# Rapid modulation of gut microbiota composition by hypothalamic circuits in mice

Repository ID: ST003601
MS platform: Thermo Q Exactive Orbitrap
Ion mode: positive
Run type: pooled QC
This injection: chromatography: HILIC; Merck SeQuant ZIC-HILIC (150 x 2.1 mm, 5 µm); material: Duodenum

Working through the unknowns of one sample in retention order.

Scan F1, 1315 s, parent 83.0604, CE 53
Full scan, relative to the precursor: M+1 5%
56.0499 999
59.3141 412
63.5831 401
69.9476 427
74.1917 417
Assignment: Ion formula C4H7N2+; adduct and structure open. A better scan would help confirm this. Much of the strong signal is not assigned to this ion.

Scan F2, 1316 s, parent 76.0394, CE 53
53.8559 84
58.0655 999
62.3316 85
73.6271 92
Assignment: Ion formula C2H6NO2+; adduct and structure open. A better scan would help confirm this. Much of the strong signal is not assigned to this ion.

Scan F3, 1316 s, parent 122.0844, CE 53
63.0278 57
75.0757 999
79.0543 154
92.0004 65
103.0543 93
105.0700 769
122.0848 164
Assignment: Low-mass fragments fit 79.0543 C6H7+. The spectrum may be mixed.

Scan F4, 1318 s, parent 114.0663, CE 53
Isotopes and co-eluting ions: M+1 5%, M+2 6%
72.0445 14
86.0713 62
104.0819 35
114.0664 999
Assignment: Likely Creatinine, CN1CC(=O)NC1=N (C4H7N3O, [M+H]+).
Structure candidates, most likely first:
Creatinine, CN1CC(=O)NC1=N as [M+H]+: 71%
Creatine, CN(CC(=O)O)C(=N)N as [M+H-H2O]+: 5%
none of these: 24%
Peak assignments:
114.0664 C4H8N3O+ precursor
86.0713 C3H8N3+ loss of CO
72.0445 C3H6NO+ loss of CH2N2

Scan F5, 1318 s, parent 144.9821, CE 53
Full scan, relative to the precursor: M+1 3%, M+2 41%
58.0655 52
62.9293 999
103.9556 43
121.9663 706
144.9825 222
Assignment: Reads as inorganic or metal-containing ion.

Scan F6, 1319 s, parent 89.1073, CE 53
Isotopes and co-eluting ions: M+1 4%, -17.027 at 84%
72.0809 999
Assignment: Ion C4H13N2+, likely [M+H]+ of C4H12N2; structure open.
Structure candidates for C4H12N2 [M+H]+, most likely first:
Putrescine, NCCCCN: 16%
1,1-Dimethylethylenediamine, CN(C)CCN: 6%
3-aminopropyl(methanidyl)azanium, [CH2-][NH2+]CCCN: 4%
N-Ethylethylenediamine, CCNCCN: 4%
none of these: 70%
Peak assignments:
72.0809 C4H10N+ loss of NH3

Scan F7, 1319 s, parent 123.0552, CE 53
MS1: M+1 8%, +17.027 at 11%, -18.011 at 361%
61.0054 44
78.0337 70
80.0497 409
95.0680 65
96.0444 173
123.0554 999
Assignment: Tentatively Isonicotinamide, NC(=O)c1ccncc1 or a related isomer (C6H6N2O, [M+H]+).
Structure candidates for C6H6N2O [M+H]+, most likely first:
Nicotinamide, NC(=O)c1cccnc1: 30%
Isonicotinamide, NC(=O)c1ccncc1: 29%
none of these: 41%
Peak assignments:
123.0554 C6H7N2O+ precursor
96.0444 C5H6NO+ loss of HCN
80.0497 C5H6N+ loss of HNCO
78.0337 C5H4N+ loss of CH3NO

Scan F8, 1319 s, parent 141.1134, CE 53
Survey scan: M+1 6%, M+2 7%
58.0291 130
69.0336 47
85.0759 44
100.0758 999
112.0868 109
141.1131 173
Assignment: Ion formula C6H13N4+; adduct and structure open.

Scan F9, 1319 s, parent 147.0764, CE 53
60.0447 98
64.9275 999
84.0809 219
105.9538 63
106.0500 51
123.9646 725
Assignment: Ion formula C5H11N2O3+; adduct and structure open. Much of the strong signal is not assigned to this ion. The spectrum may be mixed.

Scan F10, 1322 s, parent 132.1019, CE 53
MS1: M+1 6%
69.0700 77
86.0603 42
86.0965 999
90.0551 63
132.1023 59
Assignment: Tentatively Leucine, CC(C)CC(N)C(=O)O or a related isomer (C6H13NO2, [M+H]+).
Structure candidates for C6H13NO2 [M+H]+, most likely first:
Leucine, CC(C)CC(N)C(=O)O: 55%
Isoleucine, CCC(C)C(N)C(=O)O: 6%
none of these: 39%
Peak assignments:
132.1023 C6H14NO2+ precursor
90.0551 C3H8NO2+ loss of C3H6
86.0965 C5H12N+ loss of CH2O2
86.0603 C4H8NO+ loss of C2H6O
69.0700 C5H9+ loss of CH5NO2

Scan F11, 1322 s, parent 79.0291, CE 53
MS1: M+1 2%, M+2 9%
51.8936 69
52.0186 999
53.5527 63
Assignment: Ion C4H3N2+, likely [M+H]+ of C4H2N2; structure open. A better scan would help confirm this.
Peak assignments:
52.0186 C3H2N+ loss of HCN

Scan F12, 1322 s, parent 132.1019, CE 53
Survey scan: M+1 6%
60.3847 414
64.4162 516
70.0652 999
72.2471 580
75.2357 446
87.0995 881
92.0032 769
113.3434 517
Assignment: Ion C6H14NO2+, likely [M+H]+ of C6H13NO2; structure open. Much of the strong signal is not assigned to this ion.

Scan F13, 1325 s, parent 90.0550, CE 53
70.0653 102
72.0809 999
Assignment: Ion formula C3H8NO2+; adduct and structure open. Much of the strong signal is not assigned to this ion. The spectrum may be mixed.

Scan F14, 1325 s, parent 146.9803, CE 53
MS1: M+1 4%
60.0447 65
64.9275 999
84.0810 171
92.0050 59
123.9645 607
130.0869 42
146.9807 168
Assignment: Reads as inorganic or metal-containing ion.

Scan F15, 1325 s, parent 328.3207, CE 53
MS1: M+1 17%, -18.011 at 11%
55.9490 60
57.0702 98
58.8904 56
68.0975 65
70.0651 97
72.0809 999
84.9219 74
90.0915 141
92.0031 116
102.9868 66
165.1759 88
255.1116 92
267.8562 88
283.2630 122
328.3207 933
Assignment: Ion formula probably C20H42NO2+. This spectrum alone may not be enough to confirm it.
Structure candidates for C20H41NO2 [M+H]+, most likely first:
1-(dimethylamino)ethyl hexadecanoate, CCCCCCCCCCCCCCCC(=O)OC(C)N(C)C: 13%
2-(dimethylamino)ethyl hexadecanoate, CCCCCCCCCCCCCCCC(=O)OCCN(C)C: 10%
none of these: 77%
Peak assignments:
328.3207 C20H42NO2+ precursor
283.2630 C18H35O2+ loss of C2H7N
90.0915 C4H12NO+
72.0809 C4H10N+
70.0651 C4H8N+
57.0702 C4H9+
